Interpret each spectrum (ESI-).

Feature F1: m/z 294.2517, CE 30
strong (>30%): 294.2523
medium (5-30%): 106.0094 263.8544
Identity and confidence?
Best ion formula, uncertain: C19H33O2-. The selected precursor is its M+1 isotope peak. Observed at 4.7 min.

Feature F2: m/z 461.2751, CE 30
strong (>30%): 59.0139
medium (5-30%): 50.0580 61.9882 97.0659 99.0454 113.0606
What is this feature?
Best ion formula, uncertain: C23H41O9-. Another ion of the same compound would help confirm this. Confidence 0.64. The spectrum may be mixed. Observed at 4.9 min.
Peaks:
59.0139 = C2H3O2-
97.0659 = C6H9O-
99.0454 = C5H7O2-
113.0606 = C6H9O2-

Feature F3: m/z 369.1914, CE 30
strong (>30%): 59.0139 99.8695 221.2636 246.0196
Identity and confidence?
The ion is C19H29O7-. Another ion of the same compound would help confirm this. Observed at 4.9 min.

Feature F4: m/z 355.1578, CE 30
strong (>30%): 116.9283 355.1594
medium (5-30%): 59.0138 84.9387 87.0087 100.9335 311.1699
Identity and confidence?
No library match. No confident formula. The spectrum may be mixed. Observed at 4.9 min.

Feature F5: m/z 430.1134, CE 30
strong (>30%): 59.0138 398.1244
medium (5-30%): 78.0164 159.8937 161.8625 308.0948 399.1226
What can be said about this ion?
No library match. Ranked ion formulas (unconfirmed): C21H20NO9-, score 0.53. If right, neutral C21H21NO9, [M-H]-. The spectrum may be mixed. Observed at 4.9 min.

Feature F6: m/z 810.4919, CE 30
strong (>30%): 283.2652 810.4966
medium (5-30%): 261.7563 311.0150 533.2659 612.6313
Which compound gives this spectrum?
Best ion formula, uncertain: C43H73NO11P-. Another ion of the same compound would help confirm this. Observed at 5.0 min.

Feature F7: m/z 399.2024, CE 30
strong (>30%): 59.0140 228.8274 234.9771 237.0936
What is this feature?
Best ion formula, uncertain: C20H31O8-. A better scan would help confirm this. Much of the strong signal is not assigned to this ion. The spectrum may be mixed. Observed at 5.4 min.

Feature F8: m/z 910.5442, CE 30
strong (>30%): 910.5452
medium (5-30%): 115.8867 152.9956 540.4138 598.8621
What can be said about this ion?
Best ion formula, uncertain: C48H81NO13P-. Observed at 5.6 min.

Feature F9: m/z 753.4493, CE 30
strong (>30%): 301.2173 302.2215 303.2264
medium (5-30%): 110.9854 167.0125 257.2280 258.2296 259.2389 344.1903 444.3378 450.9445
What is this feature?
Best ion formula, uncertain: C44H66O8P-. Observed at 6.0 min.

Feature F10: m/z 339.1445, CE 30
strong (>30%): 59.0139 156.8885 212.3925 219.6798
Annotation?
The ion is C17H23O7-. Another ion of the same compound would help confirm this. The spectrum may be mixed. Observed at 6.2 min.

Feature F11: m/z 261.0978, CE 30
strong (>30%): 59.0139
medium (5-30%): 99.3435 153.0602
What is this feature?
The ion is C11H17O7-. A better scan would help confirm this. Confidence 0.95. The spectrum may be mixed. Observed at 6.3 min.
Peaks:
59.0139 = C2H3O2-

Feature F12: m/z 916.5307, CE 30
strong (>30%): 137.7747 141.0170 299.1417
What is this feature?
Best ion formula, uncertain: C50H79NO12P-. Another ion of the same compound would help confirm this. Much of the strong signal is not assigned to this ion. Observed at 6.5 min.

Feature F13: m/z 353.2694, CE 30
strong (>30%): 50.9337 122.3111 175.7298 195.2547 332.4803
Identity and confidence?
Best ion formula, uncertain: C21H37O4-. Another ion of the same compound would help confirm this. Much of the strong signal is not assigned to this ion. The spectrum may be mixed. Observed at 6.6 min.

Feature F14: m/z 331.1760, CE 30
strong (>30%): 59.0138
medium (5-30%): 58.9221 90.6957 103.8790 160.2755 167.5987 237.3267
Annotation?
Best ion formula, uncertain: C16H27O7-. Confidence 0.85. The spectrum may be mixed. Observed at 6.6 min.
Peaks:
59.0138 = C2H3O2-

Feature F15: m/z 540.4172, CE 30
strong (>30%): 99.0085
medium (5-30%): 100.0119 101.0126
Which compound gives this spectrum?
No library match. Ranked ion formulas (unconfirmed): C31H59NO4P-, score 0.17. Observed at 6.7 min.

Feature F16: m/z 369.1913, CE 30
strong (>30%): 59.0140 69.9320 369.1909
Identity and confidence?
Best ion formula, uncertain: C19H29O7-. A better scan would help confirm this. Confidence 0.88. The spectrum may be mixed. Observed at 6.8 min.
Peaks:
59.0140 = C2H3O2-
369.1909 = C19H29O7- precursor

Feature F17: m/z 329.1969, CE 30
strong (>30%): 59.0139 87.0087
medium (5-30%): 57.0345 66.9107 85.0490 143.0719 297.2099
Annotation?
Best ion formula, uncertain: C17H29O6-. Confidence 0.62. The spectrum may be mixed. Observed at 7.4 min.
Peaks:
57.0345 = C3H5O-
59.0139 = C2H3O2-
87.0087 = C3H3O3-
143.0719 = C7H11O3- (loss of C10H18O3)

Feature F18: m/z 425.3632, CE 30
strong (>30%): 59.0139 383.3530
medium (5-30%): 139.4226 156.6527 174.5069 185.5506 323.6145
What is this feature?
Ion C26H49O4-, likely [M-H]- of C26H50O4; structure open. Class: Fatty Acyls. Confidence 1.00. The spectrum may be mixed. Observed at 7.4 min.
Peaks:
59.0139 = C2H3O2-
383.3530 = C24H47O3- (loss of C2H2O)
Candidates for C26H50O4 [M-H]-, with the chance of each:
9-acetyloxytetracosanoic acid, CCCCCCCCCCCCCCCC(CCCCCCCC(=O)O)OC(C)=O 0.23
2-(acetyloxy)tetracosanoic acid, CCCCCCCCCCCCCCCCCCCCCCC(OC(C)=O)C(=O)O 0.05
3-acetyloxy-2-undecyltridecanoic acid, CCCCCCCCCCCC(C(=O)O)C(CCCCCCCCCC)OC(C)=O 0.03
none of these 0.69

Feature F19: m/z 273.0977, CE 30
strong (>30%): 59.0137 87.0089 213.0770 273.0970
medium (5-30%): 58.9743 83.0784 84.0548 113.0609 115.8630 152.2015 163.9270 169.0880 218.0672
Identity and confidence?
The ion is C12H17O7-. A better scan would help confirm this. Confidence 0.97. The spectrum may be mixed. Observed at 8.0 min.
Peaks:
59.0137 = C2H3O2-
87.0089 = C3H3O3- (loss of C9H14O4)
113.0609 = C6H9O2- (loss of C6H8O5)
213.0770 = C10H13O5- (loss of C2H4O2)
273.0970 = C12H17O7- precursor

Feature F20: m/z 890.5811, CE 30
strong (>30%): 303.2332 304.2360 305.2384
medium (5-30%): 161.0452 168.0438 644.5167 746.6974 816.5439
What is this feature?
Best ion formula, uncertain: C50H83NO10P-. The selected precursor is its M+2 isotope peak. Observed at 8.0 min.

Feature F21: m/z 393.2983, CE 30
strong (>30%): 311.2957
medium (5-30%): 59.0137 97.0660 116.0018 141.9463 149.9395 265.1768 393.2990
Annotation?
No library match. No confident formula. Observed at 8.2 min.

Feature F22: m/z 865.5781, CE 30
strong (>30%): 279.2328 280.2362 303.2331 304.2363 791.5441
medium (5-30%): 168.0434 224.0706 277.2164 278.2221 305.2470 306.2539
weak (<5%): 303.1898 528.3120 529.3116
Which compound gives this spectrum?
Probably PC 38:6, C46H80NO8P, as [M+CH3COO]-. The selected precursor is its M+1 isotope peak. Confidence 0.72. Observed at 8.7 min.

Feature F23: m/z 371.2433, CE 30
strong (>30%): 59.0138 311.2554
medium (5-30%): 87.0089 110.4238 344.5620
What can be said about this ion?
The ion is C20H35O6-. Confidence 0.94. The spectrum may be mixed. Observed at 9.0 min.
Peaks:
59.0138 = C2H3O2-
87.0089 = C3H3O3-

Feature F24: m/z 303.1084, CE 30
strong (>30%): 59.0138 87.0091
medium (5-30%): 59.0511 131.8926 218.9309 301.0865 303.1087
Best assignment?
Best ion formula, uncertain: C13H19O8-. Confidence 0.65. The spectrum may be mixed. Observed at 9.2 min.
Peaks:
59.0138 = C2H3O2-
59.0511 = C3H7O-
87.0091 = C3H3O3-
303.1087 = C13H19O8- precursor

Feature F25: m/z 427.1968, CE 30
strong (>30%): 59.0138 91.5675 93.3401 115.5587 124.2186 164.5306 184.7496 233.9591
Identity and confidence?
Best ion formula, uncertain: C21H31O9-. Another ion of the same compound would help confirm this. Much of the strong signal is not assigned to this ion. The spectrum may be mixed. Observed at 9.5 min.

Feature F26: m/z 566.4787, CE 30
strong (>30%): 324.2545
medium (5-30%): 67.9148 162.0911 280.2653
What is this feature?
Ion C34H64NO5-, likely [M-H]- of C34H65NO5; structure open. Class: Carboxylic acids and derivatives. Confidence 0.73. Observed at 9.6 min.
Peaks:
280.2653 = C18H34NO-
324.2545 = C19H34NO3-
Candidates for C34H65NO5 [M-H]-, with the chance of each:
CC(C)CCCCCCCCCCCC(=O)OC(CCCCCCCCCCCC(C)C)CC(=O)NCC(=O)O 0.29
NAGly 15:0/17:0, CCCCCCCCCCCCCCC(=O)OC(CCCCCCCC)CCCCCCCC(=O)NCC(=O)O 0.13
none of these 0.58

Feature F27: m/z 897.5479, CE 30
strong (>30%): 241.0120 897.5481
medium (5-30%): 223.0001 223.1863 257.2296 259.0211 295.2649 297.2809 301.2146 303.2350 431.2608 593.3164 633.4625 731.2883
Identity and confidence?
Ion C48H82O13P-, likely [M-H]- of C48H83O13P; structure open. Observed at 10.0 min.

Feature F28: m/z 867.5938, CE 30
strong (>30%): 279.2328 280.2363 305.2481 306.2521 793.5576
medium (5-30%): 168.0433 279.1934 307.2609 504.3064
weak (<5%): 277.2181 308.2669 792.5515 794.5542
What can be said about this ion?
Lipid PC 38:5 (C46H82NO8P, [M+CH3COO]-); chains and positions are not fixed. The selected precursor is its M+1 isotope peak. Confidence 0.93. Observed at 10.2 min.

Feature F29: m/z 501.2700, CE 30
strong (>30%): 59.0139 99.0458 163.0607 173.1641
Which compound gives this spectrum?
Best ion formula, uncertain: C25H41O10-. Another ion of the same compound would help confirm this. Confidence 0.82. The spectrum may be mixed. Observed at 10.4 min.
Peaks:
59.0139 = C2H3O2-
99.0458 = C5H7O2-
163.0607 = C6H11O5-

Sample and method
MS platform: Thermo Orbitrap ID-X Tribrid
This injection: method: negative mode lipidomics, C18; run type: pooled QC; material: Worms; chromatography: Reversed phase; Thermo Accucore Vanquish C18+ UHPLC (100 x 2.1mm, 1.5um)
Dataset: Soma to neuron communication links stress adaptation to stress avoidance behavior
